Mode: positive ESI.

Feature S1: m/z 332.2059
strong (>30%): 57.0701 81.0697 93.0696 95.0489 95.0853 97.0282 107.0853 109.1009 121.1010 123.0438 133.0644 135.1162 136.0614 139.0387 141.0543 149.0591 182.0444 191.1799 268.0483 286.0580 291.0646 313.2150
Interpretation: The ion is C16H30NO6+. This scan alone may not settle the call. Retention 1.5 min.
Fragment ions: 57.0701 = C4H9+; 81.0697 = C6H9+; 93.0696 = C7H9+; 95.0489 = C6H7O+; 95.0853 = C7H11+; 97.0282 = C5H5O2+; 107.0853 = C8H11+; 109.1009 = C8H13+; 123.0438 = C7H7O2+; 133.0644 = C9H9O+ loss of C7H21NO5; 135.1162 = C10H15+ loss of C6H15NO6; 139.0387 = C7H7O3+ loss of C9H23NO3; 141.0543 = C7H9O3+ loss of C9H21NO3; 149.0591 = C9H9O2+ loss of C7H21NO4; 182.0444 = C8H8NO4+ loss of C8H22O2; 191.1799 = C14H23+ loss of C2H7NO6

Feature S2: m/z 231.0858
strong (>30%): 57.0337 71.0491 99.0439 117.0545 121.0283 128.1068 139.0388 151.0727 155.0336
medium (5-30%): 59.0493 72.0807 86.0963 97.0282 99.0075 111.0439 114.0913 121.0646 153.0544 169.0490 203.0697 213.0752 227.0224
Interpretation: Mass differences fit H2O to 213.0752, C5H8O4 to 99.0439. Low-mass fragments fit 155.0336 C7H7O4+, 153.0544 C8H9O3+, 139.0388 C7H7O3+, 121.0646 C8H9O+, 117.0545 C5H9O3+, 111.0439 C6H7O2+, 99.0439 C5H7O2+, 99.0075 C4H3O3+, 97.0282 C5H5O2+, 72.0807 C4H10N+, 71.0491 C4H7O+, 59.0493 C3H7O+, 57.0337 C3H5O+. Formula: undetermined. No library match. Retention 1.4 min.

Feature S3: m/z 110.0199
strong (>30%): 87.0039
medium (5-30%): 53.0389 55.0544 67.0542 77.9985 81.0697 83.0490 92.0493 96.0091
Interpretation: Formula: undetermined. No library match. Retention 1.5 min.

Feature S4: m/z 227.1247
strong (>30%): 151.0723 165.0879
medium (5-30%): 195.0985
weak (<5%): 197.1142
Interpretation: Mass differences fit CH4O to 195.0985. Candidate ion formulas, none certain: C10H20NaO4+, score 0.10. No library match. Retention 1.5 min.

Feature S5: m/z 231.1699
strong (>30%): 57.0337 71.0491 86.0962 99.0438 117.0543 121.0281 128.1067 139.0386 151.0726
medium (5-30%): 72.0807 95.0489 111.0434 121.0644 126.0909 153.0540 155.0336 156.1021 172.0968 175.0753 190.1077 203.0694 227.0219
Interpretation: Tentative composition C11H23N2O3+. This scan alone may not settle the call. Retention 1.5 min.
Fragment ions: 57.0337 = C3H5O+ loss of C8H18N2O2; 71.0491 = C4H7O+ loss of C7H16N2O2; 72.0807 = C4H10N+ loss of C7H13NO3; 86.0962 = C5H12N+ loss of C6H11NO3; 95.0489 = C6H7O+ loss of C5H16N2O2; 99.0438 = C5H7O2+ loss of C6H16N2O; 111.0434 = C6H7O2+ loss of C5H16N2O; 117.0543 = C5H9O3+ loss of C6H14N2; 121.0281 = C7H5O2+ loss of C4H18N2O; 121.0644 = C8H9O+ loss of C3H14N2O2; 126.0909 = C7H12NO+ loss of C4H11NO2; 128.1067 = C7H14NO+ loss of C4H9NO2; 156.1021 = C8H14NO2+ loss of C3H9NO; 172.0968 = C8H14NO3+ loss of C3H9N

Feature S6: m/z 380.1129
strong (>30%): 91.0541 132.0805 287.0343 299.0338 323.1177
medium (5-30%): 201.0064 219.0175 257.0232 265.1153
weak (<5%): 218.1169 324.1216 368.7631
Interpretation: Low-mass fragments fit 132.0805 C9H10N+, 91.0541 C7H7+. Candidate ion formulas, none certain: C19H20ClN3NaO2+, score 0.20. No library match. Retention 1.5 min.

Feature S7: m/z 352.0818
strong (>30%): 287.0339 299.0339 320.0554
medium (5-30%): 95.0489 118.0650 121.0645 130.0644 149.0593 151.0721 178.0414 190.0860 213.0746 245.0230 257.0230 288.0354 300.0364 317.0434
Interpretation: Tentatively CC(=O)Nc1ccc(C(O)C(CO)NC(=O)C(Cl)Cl)cc1 (C13H16Cl2N2O4, [M+NH4]+). This scan alone may not settle the call. Retention 1.5 min.
Fragment ions: 95.0489 = C6H7O+; 118.0650 = C8H8N+; 121.0645 = C8H9O+; 130.0644 = C9H8N+; 149.0593 = C9H9O2+; 178.0414 = C10H9ClN+ loss of C3H11ClN2O4; 190.0860 = C11H12NO2+ loss of C2H8Cl2N2O2; 245.0230 = C10H11Cl2N2O+ loss of C3H9NO3; 257.0230 = C11H11Cl2N2O+ loss of C2H9NO3; 287.0339 = C12H13Cl2N2O2+ loss of CH7NO2; 299.0339 = C13H13Cl2N2O2+ loss of 2 H2O + NH3; 320.0554 = C12H16Cl2N3O3+ loss of CH4O
Chance of each structure for C13H16Cl2N2O4 [M+NH4]+: 0.61 CC(=O)Nc1ccc(C(O)C(CO)NC(=O)C(Cl)Cl)cc1; 0.39 other

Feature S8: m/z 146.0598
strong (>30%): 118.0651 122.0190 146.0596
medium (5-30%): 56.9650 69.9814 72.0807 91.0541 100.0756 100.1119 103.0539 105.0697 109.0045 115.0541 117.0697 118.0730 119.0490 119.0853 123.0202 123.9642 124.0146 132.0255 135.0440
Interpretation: The ion is C9H8NO+. Retention 1.4 min.

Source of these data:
Sample origin: Alternaria
MS platform: Q Exactive
This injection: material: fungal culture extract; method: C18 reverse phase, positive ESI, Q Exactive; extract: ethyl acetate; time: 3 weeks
Dataset: Chemical and Genetic Fungal Diversity
MassIVE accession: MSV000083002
